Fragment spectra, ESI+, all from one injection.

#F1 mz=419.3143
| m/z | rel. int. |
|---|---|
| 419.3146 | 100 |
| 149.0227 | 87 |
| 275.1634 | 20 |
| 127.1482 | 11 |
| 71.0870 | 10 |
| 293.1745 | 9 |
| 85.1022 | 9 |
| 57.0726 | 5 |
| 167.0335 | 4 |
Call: [M+H]+ of C26H42O4; probably Diisononyl phthalate, CC(C)CCCCCCOC(=O)c1ccccc1C(=O)OCCCCCCC(C)C or a near isomer. Confidence 0.76. Observed at 297 s.
Structure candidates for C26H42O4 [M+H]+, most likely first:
Diisononyl phthalate, CC(C)CCCCCCOC(=O)c1ccccc1C(=O)OCCCCCCC(C)C 0.76
Bis(3,5,5-trimethylhexyl) phthalate, CC(CCOC(=O)c1ccccc1C(=O)OCCC(C)CC(C)(C)C)CC(C)(C)C 0.08
not listed 0.16
Peak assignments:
m/z 127.1482 C9H19+
m/z 149.0227 C8H5O3+
m/z 167.0335 C8H7O4+
m/z 275.1634 C17H23O3+ (C9H20O lost)
m/z 293.1745 C17H25O4+ (C9H18 lost)
m/z 419.3146 C26H43O4+ (precursor)

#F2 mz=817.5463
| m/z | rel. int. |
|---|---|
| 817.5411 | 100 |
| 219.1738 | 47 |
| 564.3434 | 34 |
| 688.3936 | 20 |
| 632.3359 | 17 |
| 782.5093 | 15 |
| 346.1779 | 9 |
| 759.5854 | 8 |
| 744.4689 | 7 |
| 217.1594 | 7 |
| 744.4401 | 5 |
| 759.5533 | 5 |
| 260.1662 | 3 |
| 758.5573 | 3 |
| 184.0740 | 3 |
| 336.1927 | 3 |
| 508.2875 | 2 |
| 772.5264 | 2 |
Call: Ion C48H73N4O7+, likely [M+NH4]+ of C48H69N3O7; structure open. Likely class: Benzene and substituted derivatives. Confidence 0.72. Observed at 321 s.
Structure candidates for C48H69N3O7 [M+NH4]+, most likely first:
CC(C)(C)c1cc(Cn2c(=O)n(Cc3cc(C(C)(C)C)c(O)c(C(C)(C)C)c3)c(=O)n(C(O)c3cc(C(C)(C)C)c(O)c(C(C)(C)C)c3)c2=O)cc(C(C)(C)C)c1O (in silico) 0.12
CC(C)(C)c1cc(Cn2c(=O)n(Cc3cc(C(C)(C)C)c(O)c(C(C)(C)C)c3)c(=O)n(Cc3cc(C(C)(C)C)c(O)c(C(C)(C)CO)c3)c2=O)cc(C(C)(C)C)c1O (in silico) 0.04
not listed 0.84
Peak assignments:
m/z 217.1594 C15H21O+
m/z 219.1738 C15H23O+
m/z 336.1927 C17H26N3O4+
m/z 564.3434 C33H46N3O5+
m/z 632.3359 C36H46N3O7+ (C12H27N lost)
m/z 688.3936 C40H54N3O7+ (C8H19N lost)
m/z 744.4689 C45H64N2O7+•
m/z 772.5264 C47H70N3O6+ (CH3NO lost)
m/z 782.5093 C48H68N3O6+ (H2O + NH3 lost)
m/z 817.5411 C48H73N4O7+ (precursor)

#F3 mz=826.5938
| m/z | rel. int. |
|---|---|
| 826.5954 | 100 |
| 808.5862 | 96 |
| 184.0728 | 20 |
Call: A weak lead: PC 38:4;O, C46H84NO9P, [M+H]+. A better scan would help confirm this. Confidence 0.69. Observed at 321 s.
Peak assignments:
m/z 184.0728 C5H15NO4P+
m/z 808.5862 C46H83NO8P+ (H2O lost)
m/z 826.5954 C46H85NO9P+ (precursor)

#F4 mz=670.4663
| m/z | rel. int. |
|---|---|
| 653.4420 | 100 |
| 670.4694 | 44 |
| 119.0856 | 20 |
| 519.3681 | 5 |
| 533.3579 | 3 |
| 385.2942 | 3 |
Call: Ion C40H64NO7+, likely [M+NH4]+ of C40H60O7; structure open. Confidence 0.79. Observed at 325 s.
Structure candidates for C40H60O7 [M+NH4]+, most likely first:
CCCCCCCCCCCCCCCCCC(=O)OCC(O)C1OC(c2ccc(C)cc2)OC2COC(c3ccc(C)cc3)OC21 0.30
CCCCCCCCCCCCCCCCCC(=O)OCC(O)C1OC(c2ccc(C)c(C)c2)OC2COC(c3ccccc3)OC21 (in silico) 0.03
CCCCCCCCCCCCCCCC(=O)OCC(O)C1OC(c2ccc(CC)cc2)OC2COC(c3ccc(CC)cc3)OC21 (in silico) 0.03
not listed 0.64
Peak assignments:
m/z 119.0856 C9H11+
m/z 519.3681 C31H51O6+ (C9H13NO lost)
m/z 653.4420 C40H61O7+ (NH3 lost)
m/z 670.4694 C40H64NO7+ (precursor)

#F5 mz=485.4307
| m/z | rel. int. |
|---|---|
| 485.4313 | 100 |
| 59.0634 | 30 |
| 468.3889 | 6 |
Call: The ion is C28H57N2O4+. This ion alone may not settle the call. Observed at 332 s.

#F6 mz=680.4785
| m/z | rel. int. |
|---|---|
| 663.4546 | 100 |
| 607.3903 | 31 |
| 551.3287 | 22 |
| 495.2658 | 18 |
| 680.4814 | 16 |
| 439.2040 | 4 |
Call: [M+NH4]+ of C42H63O4P; best candidate, uncertain: Tris(2,4-di-tert-butylphenyl)phosphate, CC(C)(C)c1ccc(OP(=O)(Oc2ccc(C(C)(C)C)cc2C(C)(C)C)Oc2ccc(C(C)(C)C)cc2C(C)(C)C)c(C(C)(C)C)c1. Likely class: Organic phosphoric acids and derivatives. Confidence 0.55. Observed at 464 s.
Structure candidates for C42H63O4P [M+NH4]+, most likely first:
Tris(2,4-di-tert-butylphenyl)phosphate, CC(C)(C)c1ccc(OP(=O)(Oc2ccc(C(C)(C)C)cc2C(C)(C)C)Oc2ccc(C(C)(C)C)cc2C(C)(C)C)c(C(C)(C)C)c1 0.55
tris(3,5-ditert-butylphenyl) phosphate, CC(C)(C)c1cc(OP(=O)(Oc2cc(C(C)(C)C)cc(C(C)(C)C)c2)Oc2cc(C(C)(C)C)cc(C(C)(C)C)c2)cc(C(C)(C)C)c1 0.04
not listed 0.41
Peak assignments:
m/z 439.2040 C26H32O4P+
m/z 495.2658 C30H40O4P+ (C12H27N lost)
m/z 551.3287 C34H48O4P+ (C8H19N lost)
m/z 607.3903 C38H56O4P+ (C4H11N lost)
m/z 663.4546 C42H64O4P+ (NH3 lost)
m/z 680.4814 C42H67NO4P+ (precursor)

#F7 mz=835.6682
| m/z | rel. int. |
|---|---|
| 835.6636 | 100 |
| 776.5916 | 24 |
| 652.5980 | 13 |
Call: Probably SM 42:2;O2, C47H93N2O6P, as [M+Na]+. Confidence 0.78. Observed at 466 s.
Peak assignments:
m/z 776.5916 C44H84NNaO6P+ (C3H9N lost)
m/z 835.6636 C47H93N2NaO6P+ (precursor)

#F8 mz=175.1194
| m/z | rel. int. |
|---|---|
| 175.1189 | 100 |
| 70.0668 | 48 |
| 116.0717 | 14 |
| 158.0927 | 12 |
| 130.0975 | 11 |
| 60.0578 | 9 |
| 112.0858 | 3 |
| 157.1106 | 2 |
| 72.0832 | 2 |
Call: Best ion formula, uncertain: C6H15N4O2+. A better scan would help confirm this. Observed at 478 s.

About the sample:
Method: QTOF positive mode
Run type: pooled QC
Dataset: Metabolomics Workbench ST000683 - GNPS - Untargeted Lipidomics for hepatic lipid profile wild type versus knockout
Tags: Metabolomics Workbench, ST000683, MS analysis
